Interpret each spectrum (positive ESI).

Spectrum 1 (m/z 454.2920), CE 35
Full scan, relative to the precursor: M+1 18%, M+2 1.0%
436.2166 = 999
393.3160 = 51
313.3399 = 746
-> Ion formula probably C21H45NO7P+. Some main peaks are unassigned, so the spectrum may be mixed. Retention 83.9 min.

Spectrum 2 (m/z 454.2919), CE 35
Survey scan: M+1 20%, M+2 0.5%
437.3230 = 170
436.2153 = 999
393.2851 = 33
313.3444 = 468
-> Ion formula probably C21H45NO7P+. Some main peaks are unassigned, so the spectrum may be mixed. Retention 83.9 min.

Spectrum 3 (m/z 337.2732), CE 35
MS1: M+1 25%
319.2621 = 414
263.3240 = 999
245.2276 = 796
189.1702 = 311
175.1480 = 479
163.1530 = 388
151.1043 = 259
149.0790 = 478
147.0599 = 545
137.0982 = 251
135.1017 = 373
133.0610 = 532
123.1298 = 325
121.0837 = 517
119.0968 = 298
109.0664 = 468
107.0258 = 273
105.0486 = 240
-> Ion formula probably C21H37O3+. Some main peaks are unassigned, so the spectrum may be mixed. Retention 83.9 min.

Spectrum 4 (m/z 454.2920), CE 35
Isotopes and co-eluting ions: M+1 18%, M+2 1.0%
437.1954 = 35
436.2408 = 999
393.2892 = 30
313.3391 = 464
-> Ion formula probably C21H45NO7P+. Some main peaks are unassigned, so the spectrum may be mixed. Retention 83.9 min.

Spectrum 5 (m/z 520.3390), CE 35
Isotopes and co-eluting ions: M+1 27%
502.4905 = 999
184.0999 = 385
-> Ion formula probably C26H51NO7P+. This scan alone may not settle the call. Some main peaks are unassigned, so the spectrum may be mixed. Retention 83.8 min.

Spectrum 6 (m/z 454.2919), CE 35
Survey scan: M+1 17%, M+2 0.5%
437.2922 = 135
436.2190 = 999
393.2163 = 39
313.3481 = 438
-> Ion formula probably C21H45NO7P+. This scan alone may not settle the call. Some main peaks are unassigned, so the spectrum may be mixed. Retention 83.8 min.

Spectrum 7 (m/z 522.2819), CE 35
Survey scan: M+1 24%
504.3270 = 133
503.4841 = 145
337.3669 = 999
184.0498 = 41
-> Ion formula probably C24H45NO9P+. This scan alone may not settle the call. Some main peaks are unassigned, so the spectrum may be mixed. Retention 83.9 min.

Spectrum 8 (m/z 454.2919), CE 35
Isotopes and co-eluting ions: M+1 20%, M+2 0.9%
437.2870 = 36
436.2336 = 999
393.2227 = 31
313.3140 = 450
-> Ion formula probably C21H45NO7P+. Some main peaks are unassigned, so the spectrum may be mixed. Retention 83.8 min.

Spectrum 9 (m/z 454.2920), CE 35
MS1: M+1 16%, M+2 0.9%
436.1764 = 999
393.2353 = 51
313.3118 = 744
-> Ion formula probably C21H45NO7P+. This scan alone may not settle the call. Some main peaks are unassigned, so the spectrum may be mixed. Retention 83.9 min.

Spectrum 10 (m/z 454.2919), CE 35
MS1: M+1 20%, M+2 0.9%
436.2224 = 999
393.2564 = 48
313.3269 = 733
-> Ion formula probably C21H45NO7P+. This scan alone may not settle the call. Some main peaks are unassigned, so the spectrum may be mixed. Retention 83.8 min.

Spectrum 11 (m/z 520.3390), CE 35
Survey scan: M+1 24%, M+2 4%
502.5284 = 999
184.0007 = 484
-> Ion formula probably C26H51NO7P+. This scan alone may not settle the call. Some main peaks are unassigned, so the spectrum may be mixed. Retention 83.9 min.

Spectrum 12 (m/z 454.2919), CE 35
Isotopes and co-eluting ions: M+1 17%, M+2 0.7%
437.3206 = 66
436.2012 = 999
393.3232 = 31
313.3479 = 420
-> Ion formula probably C21H45NO7P+. Some main peaks are unassigned, so the spectrum may be mixed. Retention 83.8 min.

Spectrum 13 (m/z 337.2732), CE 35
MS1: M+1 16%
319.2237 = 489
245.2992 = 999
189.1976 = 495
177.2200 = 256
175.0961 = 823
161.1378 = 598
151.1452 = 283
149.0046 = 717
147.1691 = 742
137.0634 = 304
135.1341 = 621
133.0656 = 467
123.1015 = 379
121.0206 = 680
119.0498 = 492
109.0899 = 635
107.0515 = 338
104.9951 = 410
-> Ion formula probably C21H37O3+. Some main peaks are unassigned, so the spectrum may be mixed. Retention 83.9 min.

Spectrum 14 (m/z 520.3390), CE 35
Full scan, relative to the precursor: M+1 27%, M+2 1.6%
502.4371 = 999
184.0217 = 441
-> Ion formula probably C26H51NO7P+. This scan alone may not settle the call. Some main peaks are unassigned, so the spectrum may be mixed. Retention 83.8 min.

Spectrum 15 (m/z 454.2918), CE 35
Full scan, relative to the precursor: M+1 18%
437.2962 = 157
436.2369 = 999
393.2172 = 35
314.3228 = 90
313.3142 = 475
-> Ion formula probably C21H45NO7P+. Some main peaks are unassigned, so the spectrum may be mixed. Retention 83.7 min.

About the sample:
Listed for the study as a whole: Petroselinum crispum, blank sample
Acquired on: LTQ-FT (Thermo Fisher Scientific)
Run details: cultivar: Paramount; organism: Petroselinum crispum; tissue: root; treatment: cultivation shelf grown, 34S labeled
Data set: LC-MS analysis of parsley
Repository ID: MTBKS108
